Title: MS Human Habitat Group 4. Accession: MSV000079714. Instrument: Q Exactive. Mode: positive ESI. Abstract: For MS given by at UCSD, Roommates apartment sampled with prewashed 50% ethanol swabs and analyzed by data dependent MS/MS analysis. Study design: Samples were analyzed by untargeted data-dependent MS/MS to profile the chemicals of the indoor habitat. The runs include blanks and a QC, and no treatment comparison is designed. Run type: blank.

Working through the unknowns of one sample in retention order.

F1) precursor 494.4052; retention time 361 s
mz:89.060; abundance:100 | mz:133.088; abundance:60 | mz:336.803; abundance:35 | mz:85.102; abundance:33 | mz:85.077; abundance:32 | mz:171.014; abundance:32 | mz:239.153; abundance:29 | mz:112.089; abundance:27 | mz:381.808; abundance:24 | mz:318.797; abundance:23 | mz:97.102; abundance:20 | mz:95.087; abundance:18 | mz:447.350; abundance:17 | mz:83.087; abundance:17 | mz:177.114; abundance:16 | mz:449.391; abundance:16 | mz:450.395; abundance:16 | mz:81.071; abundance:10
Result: Best ion formula, uncertain: C26H56NO7+.

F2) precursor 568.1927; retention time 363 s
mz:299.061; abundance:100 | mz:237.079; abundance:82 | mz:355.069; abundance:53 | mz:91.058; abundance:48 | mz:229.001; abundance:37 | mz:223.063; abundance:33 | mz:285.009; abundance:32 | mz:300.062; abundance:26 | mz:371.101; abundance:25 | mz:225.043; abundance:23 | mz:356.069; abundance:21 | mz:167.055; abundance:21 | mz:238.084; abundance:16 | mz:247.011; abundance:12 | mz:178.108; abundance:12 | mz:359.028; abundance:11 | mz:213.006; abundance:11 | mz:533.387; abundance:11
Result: Reads as siloxane background ion.

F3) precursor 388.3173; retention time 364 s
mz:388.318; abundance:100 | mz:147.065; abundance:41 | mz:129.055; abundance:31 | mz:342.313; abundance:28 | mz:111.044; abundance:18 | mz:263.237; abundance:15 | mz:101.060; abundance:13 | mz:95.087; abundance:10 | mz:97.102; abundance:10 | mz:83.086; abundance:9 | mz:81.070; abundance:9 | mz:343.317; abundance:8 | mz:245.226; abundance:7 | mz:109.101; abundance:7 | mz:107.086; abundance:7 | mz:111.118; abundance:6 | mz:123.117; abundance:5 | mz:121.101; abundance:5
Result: Losses from the precursor: CH2O2 to 342.313. By mass alone: 123.117 C9H15+, 121.101 C9H13+, 111.044 C6H7O2+, 109.101 C8H13+, 107.086 C8H11+, 101.060 C5H9O2+, 97.102 C7H13+, 83.086 C6H11+, 81.070 C6H9+. Tentative formulas, best first: C20H42N3O4+, score 0.12.

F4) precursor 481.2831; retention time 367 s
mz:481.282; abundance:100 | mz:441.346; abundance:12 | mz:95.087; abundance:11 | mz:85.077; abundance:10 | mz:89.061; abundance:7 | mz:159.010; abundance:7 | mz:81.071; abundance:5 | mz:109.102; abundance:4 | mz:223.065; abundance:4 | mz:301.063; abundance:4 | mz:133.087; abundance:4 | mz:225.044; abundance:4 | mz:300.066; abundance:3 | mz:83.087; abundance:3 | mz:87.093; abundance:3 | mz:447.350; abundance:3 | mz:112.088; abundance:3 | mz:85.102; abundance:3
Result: Composition C28H43NaO3P+; not identified further. Another ion of the same compound would help confirm this.

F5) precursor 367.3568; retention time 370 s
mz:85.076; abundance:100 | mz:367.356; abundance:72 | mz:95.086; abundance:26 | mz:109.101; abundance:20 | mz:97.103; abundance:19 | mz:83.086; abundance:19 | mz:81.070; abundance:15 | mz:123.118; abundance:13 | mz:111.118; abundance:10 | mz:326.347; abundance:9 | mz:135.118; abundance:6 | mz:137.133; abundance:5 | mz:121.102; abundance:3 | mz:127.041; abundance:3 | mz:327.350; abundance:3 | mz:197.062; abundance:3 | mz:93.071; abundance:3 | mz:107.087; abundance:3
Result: By mass alone: 137.133 C10H17+, 109.101 C8H13+, 95.086 C7H11+, 85.076 C4H9N2+, 83.086 C6H11+, 81.070 C6H9+.

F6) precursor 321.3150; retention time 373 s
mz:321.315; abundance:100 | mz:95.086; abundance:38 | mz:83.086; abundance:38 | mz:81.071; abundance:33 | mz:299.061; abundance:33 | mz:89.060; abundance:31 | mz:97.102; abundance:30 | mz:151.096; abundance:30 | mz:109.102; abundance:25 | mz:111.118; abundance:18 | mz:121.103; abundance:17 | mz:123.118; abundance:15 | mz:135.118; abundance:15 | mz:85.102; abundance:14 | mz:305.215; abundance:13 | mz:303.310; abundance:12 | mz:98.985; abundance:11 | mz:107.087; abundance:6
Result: Composition C22H41O+; not identified further. Another ion of the same compound would help confirm this.

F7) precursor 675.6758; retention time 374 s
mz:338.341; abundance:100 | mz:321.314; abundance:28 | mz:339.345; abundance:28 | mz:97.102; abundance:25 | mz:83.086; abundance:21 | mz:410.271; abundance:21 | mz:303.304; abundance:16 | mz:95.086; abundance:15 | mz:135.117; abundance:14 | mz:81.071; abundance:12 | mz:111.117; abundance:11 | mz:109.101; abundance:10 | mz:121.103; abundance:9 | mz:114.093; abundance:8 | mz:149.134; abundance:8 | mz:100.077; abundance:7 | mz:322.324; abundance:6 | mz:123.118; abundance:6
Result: Best ion formula, uncertain: C44H87N2O2+.
Assigned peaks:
- 338.341 C22H44NO+
- 321.314 C22H41O+
- 303.304 C22H39+
- 135.117 C10H15+
- 111.117 C8H15+
- 109.101 C8H13+
- 97.102 C7H13+
- 95.086 C7H11+
- 83.086 C6H11+

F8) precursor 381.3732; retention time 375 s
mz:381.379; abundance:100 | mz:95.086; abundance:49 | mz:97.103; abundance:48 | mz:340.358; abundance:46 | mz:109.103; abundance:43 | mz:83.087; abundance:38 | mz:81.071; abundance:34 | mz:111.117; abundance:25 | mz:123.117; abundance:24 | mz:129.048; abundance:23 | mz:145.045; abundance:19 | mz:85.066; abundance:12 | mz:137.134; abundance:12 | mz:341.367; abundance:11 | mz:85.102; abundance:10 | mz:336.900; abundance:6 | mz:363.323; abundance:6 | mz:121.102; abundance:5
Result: By mass alone: 123.117 C9H15+, 111.117 C8H15+, 95.086 C7H11+.

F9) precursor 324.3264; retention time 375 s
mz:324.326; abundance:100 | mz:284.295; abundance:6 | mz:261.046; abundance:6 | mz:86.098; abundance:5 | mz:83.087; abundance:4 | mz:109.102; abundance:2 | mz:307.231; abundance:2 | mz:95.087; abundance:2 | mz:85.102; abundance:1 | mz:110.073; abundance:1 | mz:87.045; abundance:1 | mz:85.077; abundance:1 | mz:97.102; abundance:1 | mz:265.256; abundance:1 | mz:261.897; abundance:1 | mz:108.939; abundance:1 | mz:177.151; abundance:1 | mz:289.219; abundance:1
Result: By mass alone: 95.087 C7H11+, 85.077 C4H9N2+.

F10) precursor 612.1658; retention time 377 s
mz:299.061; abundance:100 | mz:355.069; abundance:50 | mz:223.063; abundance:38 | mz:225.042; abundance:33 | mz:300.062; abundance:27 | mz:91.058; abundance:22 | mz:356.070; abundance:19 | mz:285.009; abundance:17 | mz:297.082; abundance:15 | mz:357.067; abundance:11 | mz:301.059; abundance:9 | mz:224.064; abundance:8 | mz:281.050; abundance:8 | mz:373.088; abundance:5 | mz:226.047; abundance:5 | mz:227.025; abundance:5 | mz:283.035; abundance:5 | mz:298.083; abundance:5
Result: Reads as siloxane background ion.

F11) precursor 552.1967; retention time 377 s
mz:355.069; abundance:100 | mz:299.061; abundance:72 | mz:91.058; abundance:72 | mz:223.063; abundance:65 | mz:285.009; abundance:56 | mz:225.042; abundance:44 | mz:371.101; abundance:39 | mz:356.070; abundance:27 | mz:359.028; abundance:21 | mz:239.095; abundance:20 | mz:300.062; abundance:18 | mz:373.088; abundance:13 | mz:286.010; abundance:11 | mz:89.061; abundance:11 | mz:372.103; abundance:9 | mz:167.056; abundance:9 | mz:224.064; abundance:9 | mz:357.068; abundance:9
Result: Reads as siloxane background ion.

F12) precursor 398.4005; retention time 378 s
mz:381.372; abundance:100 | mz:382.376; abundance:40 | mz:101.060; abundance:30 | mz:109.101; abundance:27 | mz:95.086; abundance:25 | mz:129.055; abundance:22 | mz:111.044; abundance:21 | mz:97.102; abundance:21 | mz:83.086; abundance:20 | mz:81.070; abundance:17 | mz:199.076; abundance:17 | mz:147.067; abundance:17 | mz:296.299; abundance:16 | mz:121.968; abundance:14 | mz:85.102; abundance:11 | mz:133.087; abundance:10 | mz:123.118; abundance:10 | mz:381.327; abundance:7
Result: By mass alone: 129.055 C6H9O3+, 111.044 C6H7O2+, 109.101 C8H13+, 101.060 C5H9O2+, 97.102 C7H13+, 95.086 C7H11+, 83.086 C6H11+, 81.070 C6H9+.

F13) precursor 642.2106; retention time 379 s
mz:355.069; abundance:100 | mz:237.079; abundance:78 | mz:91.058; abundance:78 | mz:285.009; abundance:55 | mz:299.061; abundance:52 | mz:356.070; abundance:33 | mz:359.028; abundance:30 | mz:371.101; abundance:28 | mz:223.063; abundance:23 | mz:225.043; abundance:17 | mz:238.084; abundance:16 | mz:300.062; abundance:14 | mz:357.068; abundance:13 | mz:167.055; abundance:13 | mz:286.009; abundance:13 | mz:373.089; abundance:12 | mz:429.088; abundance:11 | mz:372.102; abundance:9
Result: Reads as siloxane background ion.

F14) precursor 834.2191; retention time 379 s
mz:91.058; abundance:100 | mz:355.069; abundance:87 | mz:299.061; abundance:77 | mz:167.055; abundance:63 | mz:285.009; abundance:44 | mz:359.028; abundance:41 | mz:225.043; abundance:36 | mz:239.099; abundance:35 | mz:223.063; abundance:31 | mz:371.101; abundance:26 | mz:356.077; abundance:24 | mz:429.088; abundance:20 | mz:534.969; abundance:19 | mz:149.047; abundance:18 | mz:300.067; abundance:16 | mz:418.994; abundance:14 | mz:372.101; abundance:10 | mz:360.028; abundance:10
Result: Reads as siloxane background ion.

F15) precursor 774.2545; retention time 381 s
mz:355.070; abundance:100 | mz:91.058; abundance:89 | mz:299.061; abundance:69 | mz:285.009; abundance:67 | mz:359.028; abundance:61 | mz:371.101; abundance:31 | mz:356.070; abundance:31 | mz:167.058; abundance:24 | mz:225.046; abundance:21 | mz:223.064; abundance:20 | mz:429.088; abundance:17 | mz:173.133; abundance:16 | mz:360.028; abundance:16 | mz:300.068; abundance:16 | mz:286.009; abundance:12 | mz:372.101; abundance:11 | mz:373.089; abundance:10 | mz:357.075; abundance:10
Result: Reads as siloxane background ion.
